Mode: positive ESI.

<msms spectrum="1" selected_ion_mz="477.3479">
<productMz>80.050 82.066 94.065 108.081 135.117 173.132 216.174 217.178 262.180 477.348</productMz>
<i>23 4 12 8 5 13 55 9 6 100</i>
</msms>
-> By mass alone: 173.132 C13H17+, 108.081 C7H10N+, 94.065 C6H8N+, 82.066 C5H8N+, 80.050 C5H6N+. Candidate ion formulas, none certain: C31H45N2O2+ (94% of fragment height). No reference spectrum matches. Eluted at 18.3 min.

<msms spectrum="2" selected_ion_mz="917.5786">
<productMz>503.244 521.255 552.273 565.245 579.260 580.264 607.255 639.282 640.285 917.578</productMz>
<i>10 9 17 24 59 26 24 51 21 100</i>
<ion>"" "" "C35H38NO5+" "C33H33N4O5+" "C34H35N4O5+" "" "C35H35N4O6+" "C36H39N4O7+" "" "precursor"</ion>
</msms>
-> Tentative composition C56H77N4O7+. Eluted at 17.7 min.
Chance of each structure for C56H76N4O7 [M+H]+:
0.31 C=Cc1c(C)c2cc3nc(c4c5nc(cc6[nH]c(cc1[nH]2)c(C)c6CC)C(C)=C5C(=O)OC4(OC)C(=O)OC)C(CCC(=O)OCC=C(C)CCCC(C)CCCC(C)CCCC(C)C)C3C
0.69 none of these

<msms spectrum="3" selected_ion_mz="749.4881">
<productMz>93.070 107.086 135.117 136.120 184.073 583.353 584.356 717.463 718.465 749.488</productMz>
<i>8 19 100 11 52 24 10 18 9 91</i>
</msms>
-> Neutral losses: CH4O to 717.463. By mass alone: 107.086 C8H11+, 93.070 C7H9+. Formula: undetermined. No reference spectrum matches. Eluted at 18.0 min.

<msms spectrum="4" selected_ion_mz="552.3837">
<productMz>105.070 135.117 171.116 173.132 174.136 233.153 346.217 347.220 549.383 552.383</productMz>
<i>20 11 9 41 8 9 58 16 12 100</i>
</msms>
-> By mass alone: 173.132 C13H17+, 171.116 C13H15+, 105.070 C8H9+. Formula: undetermined. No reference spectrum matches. Eluted at 18.2 min.

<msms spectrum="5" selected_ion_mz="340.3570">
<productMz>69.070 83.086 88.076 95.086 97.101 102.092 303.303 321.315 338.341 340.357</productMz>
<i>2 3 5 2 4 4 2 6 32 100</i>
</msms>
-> Ion C22H46NO+, likely [M+H]+ of C22H45NO; structure open. Eluted at 17.9 min.

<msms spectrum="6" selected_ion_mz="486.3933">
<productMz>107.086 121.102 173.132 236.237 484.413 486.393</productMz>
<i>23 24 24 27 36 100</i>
<ion>"C8H11+" "" "C13H17+" "C16H30N+" "" "precursor"</ion>
</msms>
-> Tentative composition C31H52NO3+. Eluted at 17.8 min.
Chance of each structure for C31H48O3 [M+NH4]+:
0.28 C=C(CCC(OC=O)C1CCC2(C)C3=CCC4C(C)(CCC(O)C4(C)C)C3=CCC12C)C(C)C
0.72 none of these

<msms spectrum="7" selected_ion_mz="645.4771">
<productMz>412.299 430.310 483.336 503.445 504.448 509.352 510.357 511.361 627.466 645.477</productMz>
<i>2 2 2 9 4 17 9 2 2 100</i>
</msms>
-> Neutral losses: H2O to 627.466. Formula: undetermined. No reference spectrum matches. Eluted at 17.6 min.

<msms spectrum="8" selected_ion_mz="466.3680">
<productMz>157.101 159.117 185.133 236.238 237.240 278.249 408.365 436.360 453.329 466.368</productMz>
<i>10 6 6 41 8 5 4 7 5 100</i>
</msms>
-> Candidate ion formulas, none certain: C31H48NO2+ (63% of fragment height). Under C31H48NO2+: assigned ions: 236.238 C16H30N+, 185.133 C14H17+, 159.117 C12H15+, 157.101 C12H13+. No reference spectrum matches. Eluted at 18.3 min.

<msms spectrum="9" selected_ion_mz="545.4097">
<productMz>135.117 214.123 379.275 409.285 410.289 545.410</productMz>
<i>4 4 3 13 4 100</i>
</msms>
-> Candidate ion formulas, none certain: C36H53N2O2+ (83% of fragment height). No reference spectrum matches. Eluted at 18.1 min.

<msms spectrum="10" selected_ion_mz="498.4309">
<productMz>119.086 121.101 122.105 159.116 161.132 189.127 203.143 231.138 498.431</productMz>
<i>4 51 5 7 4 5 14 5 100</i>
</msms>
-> Candidate ion formulas, none certain: C33H56NO2+ (91% of fragment height). Under C33H56NO2+: assigned ions: 231.138 C15H19O2+, 203.143 C14H19O+, 189.127 C13H17O+, 161.132 C12H17+, 159.116 C12H15+, 119.086 C9H11+. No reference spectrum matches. Eluted at 18.3 min.

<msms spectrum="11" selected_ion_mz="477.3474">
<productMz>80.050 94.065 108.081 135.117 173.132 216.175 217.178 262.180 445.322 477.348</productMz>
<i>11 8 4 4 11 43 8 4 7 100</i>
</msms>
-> Neutral losses: CH4O to 445.322. By mass alone: 173.132 C13H17+, 108.081 C7H10N+, 94.065 C6H8N+, 80.050 C5H6N+. Candidate ion formulas, none certain: C31H45N2O2+ (90% of fragment height). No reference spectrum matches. Eluted at 18.3 min.

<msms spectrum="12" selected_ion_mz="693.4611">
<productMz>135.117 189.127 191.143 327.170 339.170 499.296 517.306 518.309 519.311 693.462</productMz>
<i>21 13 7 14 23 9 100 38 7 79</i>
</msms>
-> Formula: undetermined. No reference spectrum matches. Eluted at 17.7 min.

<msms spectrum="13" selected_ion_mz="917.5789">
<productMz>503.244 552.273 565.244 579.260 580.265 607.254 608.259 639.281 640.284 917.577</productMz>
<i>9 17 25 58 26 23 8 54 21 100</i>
<ion>"" "" "C33H33N4O5+" "C34H35N4O5+" "" "C35H35N4O6+" "" "C36H39N4O7+" "" "precursor"</ion>
</msms>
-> Tentative composition C56H77N4O7+. Eluted at 17.6 min.
Chance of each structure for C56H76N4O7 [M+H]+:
0.31 C=Cc1c(C)c2cc3nc(c4c5nc(cc6[nH]c(cc1[nH]2)c(C)c6CC)C(C)=C5C(=O)OC4(OC)C(=O)OC)C(CCC(=O)OCC=C(C)CCCC(C)CCCC(C)CCCC(C)C)C3C
0.69 none of these

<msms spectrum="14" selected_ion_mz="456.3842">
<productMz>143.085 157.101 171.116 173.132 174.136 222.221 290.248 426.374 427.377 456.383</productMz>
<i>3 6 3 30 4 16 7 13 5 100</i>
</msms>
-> Neutral losses: CH2O to 426.374. By mass alone: 173.132 C13H17+, 171.116 C13H15+, 157.101 C12H13+, 143.085 C11H11+. Candidate ion formulas, none certain: C30H50NO2+ (87% of fragment height). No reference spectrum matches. Eluted at 19.2 min.

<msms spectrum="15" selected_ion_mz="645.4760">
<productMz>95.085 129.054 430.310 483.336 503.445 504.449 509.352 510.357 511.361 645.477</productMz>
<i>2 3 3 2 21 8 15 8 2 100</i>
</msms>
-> By mass alone: 95.085 C7H11+. Formula: undetermined. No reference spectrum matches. Eluted at 17.6 min.

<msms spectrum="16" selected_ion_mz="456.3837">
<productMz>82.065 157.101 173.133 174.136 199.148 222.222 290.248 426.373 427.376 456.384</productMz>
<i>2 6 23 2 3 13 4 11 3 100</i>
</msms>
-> Neutral losses: CH2O to 426.373. Candidate ion formulas, none certain: C30H50NO2+ (82% of fragment height). The first would be C30H49NO2 as [M+H]+. Under C30H50NO2+: main product ions: 426.373 C29H48NO+, 290.248 C19H32NO+, 222.222 C15H28N+, 199.148 C15H19+, 173.133 C13H17+, 157.101 C12H13+, 82.065 C5H8N+. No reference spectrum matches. Eluted at 19.2 min.

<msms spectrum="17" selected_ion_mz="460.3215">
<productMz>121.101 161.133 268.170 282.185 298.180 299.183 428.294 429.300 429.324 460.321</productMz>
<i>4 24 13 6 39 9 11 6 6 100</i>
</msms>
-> By mass alone: 161.133 C12H17+. Candidate ion formulas, none certain: C31H42NO2+ (73% of fragment height). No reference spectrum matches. Eluted at 18.2 min.

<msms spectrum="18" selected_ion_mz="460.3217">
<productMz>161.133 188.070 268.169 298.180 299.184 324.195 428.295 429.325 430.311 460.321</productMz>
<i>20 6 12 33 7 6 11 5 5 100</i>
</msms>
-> Neutral losses: CH2O to 430.311. By mass alone: 161.133 C12H17+. Candidate ion formulas, none certain: C31H42NO2+ (78% of fragment height). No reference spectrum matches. Eluted at 18.1 min.

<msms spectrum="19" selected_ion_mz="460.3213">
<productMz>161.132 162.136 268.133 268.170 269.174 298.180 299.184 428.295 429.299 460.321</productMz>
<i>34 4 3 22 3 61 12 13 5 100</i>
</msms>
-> Neutral losses: CH4O to 428.295. By mass alone: 161.132 C12H17+. Candidate ion formulas, none certain: C31H42NO2+ (76% of fragment height). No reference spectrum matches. Eluted at 18.3 min.

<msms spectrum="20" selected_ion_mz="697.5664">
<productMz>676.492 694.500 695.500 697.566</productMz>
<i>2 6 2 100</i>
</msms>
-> Reads as inorganic or metal-containing ion. Eluted at 18.1 min.

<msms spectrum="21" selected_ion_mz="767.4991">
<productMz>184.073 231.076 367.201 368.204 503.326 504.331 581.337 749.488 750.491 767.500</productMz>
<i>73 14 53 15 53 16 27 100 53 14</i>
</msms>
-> Neutral losses: H2O to 749.488. Formula: undetermined. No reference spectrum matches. Eluted at 17.8 min.

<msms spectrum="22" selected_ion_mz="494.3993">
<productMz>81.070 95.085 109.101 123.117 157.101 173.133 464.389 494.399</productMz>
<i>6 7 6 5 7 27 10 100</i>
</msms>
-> Neutral losses: CH2O to 464.389. Candidate ion formulas, none certain: C33H52NO2+ (100% of fragment height). Under C33H52NO2+: peaks explained: 464.389 C32H50NO+, 173.133 C13H17+, 157.101 C12H13+, 123.117 C9H15+, 109.101 C8H13+, 95.085 C7H11+, 81.070 C6H9+. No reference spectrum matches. Eluted at 19.1 min.

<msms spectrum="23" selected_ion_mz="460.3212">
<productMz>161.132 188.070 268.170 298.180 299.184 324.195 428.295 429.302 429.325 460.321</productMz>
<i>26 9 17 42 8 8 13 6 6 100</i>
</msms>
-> Neutral losses: CH4O to 428.295. By mass alone: 161.132 C12H17+. Candidate ion formulas, none certain: C31H42NO2+ (80% of fragment height). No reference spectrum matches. Eluted at 18.1 min.

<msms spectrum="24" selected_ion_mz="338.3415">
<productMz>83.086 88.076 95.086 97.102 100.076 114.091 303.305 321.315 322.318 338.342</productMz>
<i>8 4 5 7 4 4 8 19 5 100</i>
<ion>"C6H11+" "C4H10NO+" "C7H11+" "C7H13+" "C5H10NO+" "C6H12NO+" "C22H39+ loss of H2O + NH3" "C22H41O+ loss of NH3" "" "precursor"</ion>
</msms>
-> Ion C22H44NO+, likely [M+H]+ of C22H43NO; structure open. Eluted at 18.0 min.

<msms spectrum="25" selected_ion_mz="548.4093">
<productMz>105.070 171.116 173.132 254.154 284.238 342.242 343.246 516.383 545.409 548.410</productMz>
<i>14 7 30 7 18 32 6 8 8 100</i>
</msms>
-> Neutral losses: CH4O to 516.383. Candidate ion formulas, none certain: C36H54NO3+ (78% of fragment height). Under C36H54NO3+: peaks explained: 516.383 C35H50NO2+, 342.242 C22H32NO2+, 284.238 C20H30N+, 254.154 C17H20NO+, 173.132 C13H17+, 171.116 C13H15+, 105.070 C8H9+. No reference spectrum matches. Eluted at 18.2 min.

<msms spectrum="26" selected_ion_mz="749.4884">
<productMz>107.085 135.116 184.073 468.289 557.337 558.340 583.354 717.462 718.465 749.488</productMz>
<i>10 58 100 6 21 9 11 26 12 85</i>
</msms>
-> Neutral losses: CH4O to 717.462. By mass alone: 107.085 C8H11+. Formula: undetermined. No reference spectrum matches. Eluted at 18.1 min.

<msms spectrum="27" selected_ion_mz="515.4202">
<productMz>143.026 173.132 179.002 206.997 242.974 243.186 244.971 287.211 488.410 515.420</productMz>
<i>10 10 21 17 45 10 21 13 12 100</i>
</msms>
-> Tentative composition C32H55N2O3+. This ion alone may not settle the call. Eluted at 17.9 min.

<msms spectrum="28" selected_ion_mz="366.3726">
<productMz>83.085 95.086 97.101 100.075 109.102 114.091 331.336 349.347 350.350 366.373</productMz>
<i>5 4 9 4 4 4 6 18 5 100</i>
<ion>"C6H11+" "C7H11+" "C7H13+" "C5H10NO+" "C8H13+" "C6H12NO+" "C24H43+ loss of H2O + NH3" "C24H45O+ loss of NH3" "" "precursor"</ion>
</msms>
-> Tentatively the lipid FA 24:1 amide (C24H47NO, [M+H]+). Eluted at 17.9 min.

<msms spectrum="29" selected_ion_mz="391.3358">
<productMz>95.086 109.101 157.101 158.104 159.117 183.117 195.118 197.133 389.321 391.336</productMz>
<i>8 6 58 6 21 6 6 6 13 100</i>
<ion>"C7H11+" "C8H13+" "C12H13+" "" "C12H15+" "C14H15+" "" "C15H17+" "" "precursor"</ion>
</msms>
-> Tentative composition C29H43+. A better scan would help confirm this. Eluted at 17.9 min.

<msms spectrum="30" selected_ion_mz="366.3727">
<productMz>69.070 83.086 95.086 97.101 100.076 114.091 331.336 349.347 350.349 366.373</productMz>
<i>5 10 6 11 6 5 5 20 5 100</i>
<ion>"C5H9+" "C6H11+" "C7H11+" "C7H13+" "C5H10NO+" "C6H12NO+" "C24H43+ loss of H2O + NH3" "C24H45O+ loss of NH3" "" "precursor"</ion>
</msms>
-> Ion C24H48NO+, likely [M+H]+ of C24H47NO; structure open. Eluted at 18.0 min.

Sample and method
Organism: Dysidea (sponge)
Sample metadata: material: frozen sponge tissue; method: C18 reversed phase, positive ESI, Bruker ImpactII Qq-TOF; setting: Solomon Islands; extract: dichloromethane-methanol (1:1)
Project: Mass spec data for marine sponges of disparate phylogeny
